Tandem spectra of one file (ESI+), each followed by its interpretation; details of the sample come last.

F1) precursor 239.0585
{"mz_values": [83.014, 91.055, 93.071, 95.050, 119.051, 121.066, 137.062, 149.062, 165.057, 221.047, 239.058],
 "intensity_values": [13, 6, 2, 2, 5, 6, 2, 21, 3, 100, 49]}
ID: Precursor loses H2O to 221.047. Small ions: 83.014 C4H3O2+. It comes off at 3.8 min.

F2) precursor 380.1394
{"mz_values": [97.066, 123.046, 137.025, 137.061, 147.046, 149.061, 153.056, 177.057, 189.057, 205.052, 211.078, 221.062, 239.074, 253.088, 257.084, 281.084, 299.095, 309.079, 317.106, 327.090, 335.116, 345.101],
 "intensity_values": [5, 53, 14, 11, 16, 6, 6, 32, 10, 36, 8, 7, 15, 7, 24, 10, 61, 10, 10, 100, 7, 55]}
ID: Precursor loses H2O + NH3 to 345.101. It comes off at 4.0 min.

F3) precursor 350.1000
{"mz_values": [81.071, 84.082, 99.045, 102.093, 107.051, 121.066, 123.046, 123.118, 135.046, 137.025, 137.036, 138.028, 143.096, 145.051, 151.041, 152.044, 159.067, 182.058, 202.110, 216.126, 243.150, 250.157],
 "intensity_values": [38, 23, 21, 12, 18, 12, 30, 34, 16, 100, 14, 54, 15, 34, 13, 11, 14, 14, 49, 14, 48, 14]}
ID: Ranked ion formulas (unconfirmed): C16H20N3O2S2+ (score 0.40, explains 71%). Small ions: 99.045 C5H7O2+, 81.071 C6H9+. It comes off at 4.0 min.

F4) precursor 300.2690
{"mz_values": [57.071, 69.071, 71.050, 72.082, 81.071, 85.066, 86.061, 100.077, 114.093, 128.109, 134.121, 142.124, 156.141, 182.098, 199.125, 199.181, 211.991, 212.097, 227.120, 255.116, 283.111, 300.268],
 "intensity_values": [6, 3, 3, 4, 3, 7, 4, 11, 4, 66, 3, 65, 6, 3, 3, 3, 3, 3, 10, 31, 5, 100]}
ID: Small ions: 100.077 C5H10NO+, 86.061 C4H8NO+, 72.082 C4H10N+, 57.071 C4H9+. It comes off at 4.1 min.

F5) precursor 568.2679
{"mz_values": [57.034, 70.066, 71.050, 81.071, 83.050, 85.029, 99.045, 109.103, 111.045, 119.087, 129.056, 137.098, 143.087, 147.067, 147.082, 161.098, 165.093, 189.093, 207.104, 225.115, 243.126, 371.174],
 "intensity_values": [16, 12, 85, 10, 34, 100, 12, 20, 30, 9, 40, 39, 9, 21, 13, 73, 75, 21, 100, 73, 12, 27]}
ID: Small ions: 85.029 C4H5O2+, 83.050 C5H7O+, 81.071 C6H9+, 71.050 C4H7O+, 70.066 C4H8N+, 57.034 C3H5O+. It comes off at 4.1 min.

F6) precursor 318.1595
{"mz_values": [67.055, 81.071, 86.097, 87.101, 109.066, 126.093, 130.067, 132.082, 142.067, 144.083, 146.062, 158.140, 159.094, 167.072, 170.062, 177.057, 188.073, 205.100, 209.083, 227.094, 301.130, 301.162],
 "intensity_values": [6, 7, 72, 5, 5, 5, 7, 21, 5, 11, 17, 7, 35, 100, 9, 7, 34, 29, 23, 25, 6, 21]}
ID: Small ions: 158.140 C6H16N5+, 132.082 C9H10N+, 86.097 C5H12N+, 67.055 C5H7+. Possible markers: 86.097 (leucine or isoleucine immonium). It comes off at 4.2 min.

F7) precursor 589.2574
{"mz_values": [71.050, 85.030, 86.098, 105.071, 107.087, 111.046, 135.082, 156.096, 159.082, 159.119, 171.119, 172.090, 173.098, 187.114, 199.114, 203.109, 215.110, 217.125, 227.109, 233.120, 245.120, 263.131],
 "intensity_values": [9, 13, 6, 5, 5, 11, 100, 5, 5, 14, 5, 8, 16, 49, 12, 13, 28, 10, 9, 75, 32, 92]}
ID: Small ions: 107.087 C8H11+, 71.050 C4H7O+. It comes off at 4.2 min.

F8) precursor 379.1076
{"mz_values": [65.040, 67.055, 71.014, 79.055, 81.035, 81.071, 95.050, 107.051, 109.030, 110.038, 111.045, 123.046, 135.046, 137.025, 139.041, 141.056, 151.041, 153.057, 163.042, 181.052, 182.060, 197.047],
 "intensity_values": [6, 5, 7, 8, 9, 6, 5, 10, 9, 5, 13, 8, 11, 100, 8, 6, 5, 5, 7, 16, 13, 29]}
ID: Small ions: 81.071 C6H9+, 81.035 C5H5O+, 79.055 C6H7+, 71.014 C3H3O2+, 65.040 C5H5+. It comes off at 4.2 min.

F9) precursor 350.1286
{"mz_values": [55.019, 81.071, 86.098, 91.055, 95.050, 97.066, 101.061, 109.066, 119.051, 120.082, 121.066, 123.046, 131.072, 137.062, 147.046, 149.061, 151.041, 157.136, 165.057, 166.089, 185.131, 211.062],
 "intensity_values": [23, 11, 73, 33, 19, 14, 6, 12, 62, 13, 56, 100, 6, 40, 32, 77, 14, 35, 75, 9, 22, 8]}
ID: Small ions: 86.098 C5H12N+, 81.071 C6H9+, 55.019 C3H3O+. Possible markers: 86.098 (leucine or isoleucine immonium). It comes off at 4.3 min.

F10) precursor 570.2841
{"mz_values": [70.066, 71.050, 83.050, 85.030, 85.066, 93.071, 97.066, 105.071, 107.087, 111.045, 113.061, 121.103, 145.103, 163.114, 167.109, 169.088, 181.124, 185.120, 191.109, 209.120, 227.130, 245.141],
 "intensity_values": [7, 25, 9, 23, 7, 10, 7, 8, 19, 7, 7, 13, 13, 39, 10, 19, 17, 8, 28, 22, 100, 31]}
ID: Small ions: 111.045 C6H7O2+, 97.066 C6H9O+, 85.066 C5H9O+, 85.030 C4H5O2+, 83.050 C5H7O+, 71.050 C4H7O+, 70.066 C4H8N+. It comes off at 4.3 min.

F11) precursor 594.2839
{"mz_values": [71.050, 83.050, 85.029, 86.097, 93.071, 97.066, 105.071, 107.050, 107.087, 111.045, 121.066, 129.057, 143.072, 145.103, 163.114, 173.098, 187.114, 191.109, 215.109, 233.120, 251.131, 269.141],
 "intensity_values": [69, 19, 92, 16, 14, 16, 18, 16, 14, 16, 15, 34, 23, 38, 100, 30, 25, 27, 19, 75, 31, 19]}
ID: Small ions: 107.050 C7H7O+, 86.097 C5H12N+, 85.029 C4H5O2+, 83.050 C5H7O+, 71.050 C4H7O+. Possible markers: 86.097 (leucine or isoleucine immonium). It comes off at 4.4 min.

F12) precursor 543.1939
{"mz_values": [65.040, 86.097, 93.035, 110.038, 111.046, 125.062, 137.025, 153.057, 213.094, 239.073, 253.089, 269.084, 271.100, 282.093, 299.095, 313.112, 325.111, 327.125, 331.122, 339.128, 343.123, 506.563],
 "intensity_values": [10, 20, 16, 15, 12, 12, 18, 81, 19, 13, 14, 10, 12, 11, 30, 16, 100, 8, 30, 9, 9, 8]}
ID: Small ions: 86.097 C5H12N+, 65.040 C5H5+. Possible markers: 86.097 (leucine or isoleucine immonium). It comes off at 4.6 min.

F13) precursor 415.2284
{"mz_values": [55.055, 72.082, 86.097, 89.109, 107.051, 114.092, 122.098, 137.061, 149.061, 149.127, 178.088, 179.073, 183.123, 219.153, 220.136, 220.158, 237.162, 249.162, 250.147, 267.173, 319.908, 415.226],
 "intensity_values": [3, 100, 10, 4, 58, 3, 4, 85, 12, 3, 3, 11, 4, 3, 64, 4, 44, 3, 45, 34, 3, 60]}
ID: Small ions: 86.097 C5H12N+, 72.082 C4H10N+. It comes off at 4.6 min.

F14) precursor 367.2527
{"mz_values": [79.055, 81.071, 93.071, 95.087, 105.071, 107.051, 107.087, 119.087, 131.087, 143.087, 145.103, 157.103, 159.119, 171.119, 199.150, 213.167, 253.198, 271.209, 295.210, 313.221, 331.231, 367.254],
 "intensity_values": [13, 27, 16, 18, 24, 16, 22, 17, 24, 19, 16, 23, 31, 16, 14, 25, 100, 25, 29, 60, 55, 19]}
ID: Precursor loses 2 H2O to 331.231, 3 H2O to 313.221. Small ions: 81.071 C6H9+, 79.055 C6H7+. It comes off at 4.6 min.

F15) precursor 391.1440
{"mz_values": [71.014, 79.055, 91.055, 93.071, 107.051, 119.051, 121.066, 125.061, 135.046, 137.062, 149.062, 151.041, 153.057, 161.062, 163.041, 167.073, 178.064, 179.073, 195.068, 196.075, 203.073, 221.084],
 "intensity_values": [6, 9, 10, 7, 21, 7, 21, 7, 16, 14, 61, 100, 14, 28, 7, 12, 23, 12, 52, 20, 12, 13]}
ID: Small ions: 79.055 C6H7+, 71.014 C3H3O2+. It comes off at 4.7 min.

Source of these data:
Organism: Mus musculus
MS platform: Q Exactive
Study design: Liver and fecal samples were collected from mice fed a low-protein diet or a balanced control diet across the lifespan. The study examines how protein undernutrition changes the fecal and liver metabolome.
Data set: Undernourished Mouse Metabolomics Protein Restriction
